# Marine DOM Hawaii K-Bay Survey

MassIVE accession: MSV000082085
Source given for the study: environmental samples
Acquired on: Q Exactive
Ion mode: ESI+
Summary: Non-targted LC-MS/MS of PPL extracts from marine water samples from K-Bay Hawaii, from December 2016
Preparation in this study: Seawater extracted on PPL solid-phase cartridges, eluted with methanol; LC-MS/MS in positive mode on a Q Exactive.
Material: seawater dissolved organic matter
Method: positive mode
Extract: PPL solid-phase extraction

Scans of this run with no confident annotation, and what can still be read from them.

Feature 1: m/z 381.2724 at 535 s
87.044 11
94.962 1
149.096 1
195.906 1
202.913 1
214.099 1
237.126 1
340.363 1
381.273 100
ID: Tentative composition C19H38N2NaO4+. This ion alone may not settle the call. Confidence 0.53.

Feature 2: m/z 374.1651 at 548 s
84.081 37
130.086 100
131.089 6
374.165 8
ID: Low-mass fragments fit 130.086 C6H12NO2+, 84.081 C5H10N+. Ranked ion formulas (unconfirmed): C13H28NO11+ 0.49.

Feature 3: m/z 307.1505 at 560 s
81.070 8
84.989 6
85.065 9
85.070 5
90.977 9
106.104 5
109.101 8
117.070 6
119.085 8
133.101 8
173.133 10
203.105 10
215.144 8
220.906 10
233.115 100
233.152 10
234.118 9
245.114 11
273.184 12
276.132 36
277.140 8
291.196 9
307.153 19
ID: Tentative composition C15H24NaO5+. Confidence 0.77.

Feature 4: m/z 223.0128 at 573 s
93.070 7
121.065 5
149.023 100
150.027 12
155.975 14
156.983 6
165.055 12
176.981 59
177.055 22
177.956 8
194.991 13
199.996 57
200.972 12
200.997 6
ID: Reads as metal adduct ion. Confidence 0.56.

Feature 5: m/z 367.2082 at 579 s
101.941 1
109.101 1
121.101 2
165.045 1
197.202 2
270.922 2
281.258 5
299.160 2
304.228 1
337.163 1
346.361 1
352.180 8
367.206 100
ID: Low-mass fragments fit 121.101 C9H13+, 109.101 C8H13+.

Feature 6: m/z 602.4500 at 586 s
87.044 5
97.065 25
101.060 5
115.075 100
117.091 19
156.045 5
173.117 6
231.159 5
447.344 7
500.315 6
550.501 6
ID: Tentative composition C29H64NO11+. Confidence 0.71.
Ranked candidates for C29H60O11 [M+NH4]+: CC(O)COC(C)COC(C)COC(C)COC(C)COC(C)COC(C)COC(C)COC(C)COCCO (in silico): 0.06; CC(CO)OCC(C)OCC(C)OCC(C)OCC(C)OCC(C)OCC(C)OCC(C)OCC(C)OCCO (in silico): 0.05; CCOCC(O)COC(C)COC(C)COC(C)COC(C)COC(C)COC(C)COC(C)COC(C)CO: 0.04; CC(O)COC(C)COC(C)COC(C)COC(C)COC(C)COC(C)COC(C)COC(C)COC(C)O (in silico): 0.03; not listed: 0.82

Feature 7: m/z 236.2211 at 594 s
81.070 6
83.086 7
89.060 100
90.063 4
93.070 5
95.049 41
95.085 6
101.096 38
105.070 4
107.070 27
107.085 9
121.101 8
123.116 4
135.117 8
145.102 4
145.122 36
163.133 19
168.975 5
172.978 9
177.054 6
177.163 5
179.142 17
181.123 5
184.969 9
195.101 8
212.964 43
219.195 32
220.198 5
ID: Precursor loses NH3 to 219.195. [M+NH4]+ of C12H26O3; best candidate, uncertain: 1-[2-(2-butoxyethoxy)ethoxy]butane, CCCCOCCOCCOCCCC. Confidence 0.69.
Ranked candidates for C12H26O3 [M+NH4]+: 1-[2-(2-butoxyethoxy)ethoxy]butane, CCCCOCCOCCOCCCC: 0.69; not listed: 0.31

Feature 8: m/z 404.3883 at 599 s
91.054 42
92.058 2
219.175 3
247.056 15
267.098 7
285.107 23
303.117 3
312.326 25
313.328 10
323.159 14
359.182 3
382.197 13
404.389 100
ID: Ion formula C27H50NO+; adduct and structure open.

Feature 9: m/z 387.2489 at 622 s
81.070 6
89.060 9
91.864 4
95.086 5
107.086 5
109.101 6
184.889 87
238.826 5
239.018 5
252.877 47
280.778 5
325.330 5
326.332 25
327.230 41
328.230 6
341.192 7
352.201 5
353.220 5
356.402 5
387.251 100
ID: Likely formula C22H36O4 ([M+Na]+, ion C22H36NaO4+).

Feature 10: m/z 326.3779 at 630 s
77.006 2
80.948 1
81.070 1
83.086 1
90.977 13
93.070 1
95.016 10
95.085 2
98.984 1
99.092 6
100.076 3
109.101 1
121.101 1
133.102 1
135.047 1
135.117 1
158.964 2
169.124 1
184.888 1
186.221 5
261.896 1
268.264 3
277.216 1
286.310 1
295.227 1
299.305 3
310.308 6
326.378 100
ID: Tentative composition C22H48N+. The call may need more than this one scan.

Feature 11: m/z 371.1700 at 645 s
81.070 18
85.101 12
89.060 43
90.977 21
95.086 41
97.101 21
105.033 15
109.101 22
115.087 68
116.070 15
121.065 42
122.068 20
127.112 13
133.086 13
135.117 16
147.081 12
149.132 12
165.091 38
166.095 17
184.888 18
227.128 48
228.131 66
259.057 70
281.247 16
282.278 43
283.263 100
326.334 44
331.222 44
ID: Low-mass fragments fit 115.087 C5H11N2O+, 109.101 C8H13+, 97.101 C7H13+, 95.086 C7H11+, 89.060 C4H9O2+.

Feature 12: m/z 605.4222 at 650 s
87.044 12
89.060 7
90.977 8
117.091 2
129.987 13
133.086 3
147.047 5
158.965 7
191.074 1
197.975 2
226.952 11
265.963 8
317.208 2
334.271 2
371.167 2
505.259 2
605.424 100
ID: Ion formula C30H62NaO10+; adduct and structure open. This ion alone may not settle the call.

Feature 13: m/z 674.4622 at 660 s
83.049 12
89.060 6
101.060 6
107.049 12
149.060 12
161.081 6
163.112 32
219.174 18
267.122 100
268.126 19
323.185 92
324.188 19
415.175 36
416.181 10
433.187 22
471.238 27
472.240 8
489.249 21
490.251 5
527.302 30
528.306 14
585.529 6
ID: [M+NH4]+ of C39H60O8, probably CC(C)(C)c1cc(CCC(=O)OCC(CO)(CO)COC(=O)CCc2cc(C(C)(C)C)c(O)c(C(C)(C)C)c2)cc(C(C)(C)C)c1O. Likely class: Benzene and substituted derivatives. Confidence 0.76.
Ranked candidates for C39H60O8 [M+NH4]+: CC(C)(C)c1cc(CCC(=O)OCC(CO)(CO)COC(=O)CCc2cc(C(C)(C)C)c(O)c(C(C)(C)C)c2)cc(C(C)(C)C)c1O: 0.76; not listed: 0.24

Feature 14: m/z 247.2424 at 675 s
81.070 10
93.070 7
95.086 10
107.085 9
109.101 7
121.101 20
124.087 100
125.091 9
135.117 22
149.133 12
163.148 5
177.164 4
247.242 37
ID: Ion formula C18H31+; adduct and structure open. May be an in-source fragment.

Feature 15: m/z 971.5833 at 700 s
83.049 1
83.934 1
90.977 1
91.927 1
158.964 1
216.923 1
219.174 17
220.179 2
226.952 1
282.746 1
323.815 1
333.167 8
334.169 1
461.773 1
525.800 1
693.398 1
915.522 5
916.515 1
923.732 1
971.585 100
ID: Precursor loses C4H8 to 915.522. Low-mass fragments fit 83.049 C5H7O+.

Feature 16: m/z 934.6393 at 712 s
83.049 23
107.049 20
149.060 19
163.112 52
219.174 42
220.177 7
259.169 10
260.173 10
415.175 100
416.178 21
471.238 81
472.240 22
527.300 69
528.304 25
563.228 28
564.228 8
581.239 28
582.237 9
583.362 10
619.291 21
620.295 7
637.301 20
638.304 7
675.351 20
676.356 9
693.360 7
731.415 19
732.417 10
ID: [M+NH4]+ of C56H84O10, probably CC(C)(C)c1cc(CCC(=O)OCC(CO)(COC(=O)CCc2cc(C(C)(C)C)c(O)c(C(C)(C)C)c2)COC(=O)CCc2cc(C(C)(C)C)c(O)c(C(C)(C)C)c2)cc(C(C)(C)C)c1O. Confidence 0.75.
Ranked candidates for C56H84O10 [M+NH4]+: CC(C)(C)c1cc(CCC(=O)OCC(CO)(COC(=O)CCc2cc(C(C)(C)C)c(O)c(C(C)(C)C)c2)COC(=O)CCc2cc(C(C)(C)C)c(O)c(C(C)(C)C)c2)cc(C(C)(C)C)c1O: 0.75; not listed: 0.25

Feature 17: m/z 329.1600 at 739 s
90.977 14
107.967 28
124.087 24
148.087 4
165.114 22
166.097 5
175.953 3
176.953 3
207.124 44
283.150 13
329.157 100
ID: Low-mass fragments fit 166.097 C8H12N3O+, 148.087 C8H10N3+, 124.087 C6H10N3+.

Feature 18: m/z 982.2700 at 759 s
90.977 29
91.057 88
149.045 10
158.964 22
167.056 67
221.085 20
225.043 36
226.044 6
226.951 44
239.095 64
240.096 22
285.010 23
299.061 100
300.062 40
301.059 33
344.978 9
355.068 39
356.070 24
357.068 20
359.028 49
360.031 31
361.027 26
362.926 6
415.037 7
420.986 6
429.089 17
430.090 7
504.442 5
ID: Reads as siloxane background ion. Confidence 0.95.

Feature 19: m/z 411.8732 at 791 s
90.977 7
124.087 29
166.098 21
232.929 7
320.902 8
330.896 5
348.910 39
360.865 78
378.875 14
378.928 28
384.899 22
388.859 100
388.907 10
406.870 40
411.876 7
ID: Reads as inorganic or metal-containing ion. Confidence 0.80.
